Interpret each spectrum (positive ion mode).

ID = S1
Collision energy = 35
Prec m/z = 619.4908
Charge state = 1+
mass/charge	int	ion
337.234	3
339.250	100	C18H36NaO4+
619.490	62	precursor
Tentative composition C36H68NaO6+. RT 12.2 min.

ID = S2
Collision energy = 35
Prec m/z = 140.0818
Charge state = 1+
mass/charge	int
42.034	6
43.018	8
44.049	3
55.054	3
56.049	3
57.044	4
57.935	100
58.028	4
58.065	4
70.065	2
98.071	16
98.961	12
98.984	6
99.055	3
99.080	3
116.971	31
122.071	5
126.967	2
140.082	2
Tentative composition C6H10N3O+. Some main peaks are unassigned, so the spectrum may be mixed. RT 12.2 min.

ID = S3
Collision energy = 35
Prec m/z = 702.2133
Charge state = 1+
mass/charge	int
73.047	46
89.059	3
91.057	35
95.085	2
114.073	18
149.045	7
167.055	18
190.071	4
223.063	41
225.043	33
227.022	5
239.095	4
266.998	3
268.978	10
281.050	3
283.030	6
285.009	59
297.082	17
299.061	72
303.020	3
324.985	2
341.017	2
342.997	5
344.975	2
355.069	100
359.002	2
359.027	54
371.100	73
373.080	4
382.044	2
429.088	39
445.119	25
Likely siloxane background ion. RT 12.2 min.

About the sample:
Sample origin: Homo sapiens
Mass spectrometer: Thermo Orbitrap Fusion Lumos Tribrid
Treatment: CD19 CAR T cell therapy
Material: bone marrow serum
Time: day 28 after CAR T infusion
Clinical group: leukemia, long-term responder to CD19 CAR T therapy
Method: reversed-phase positive
Sample: sample source: Bone marrow serum
Data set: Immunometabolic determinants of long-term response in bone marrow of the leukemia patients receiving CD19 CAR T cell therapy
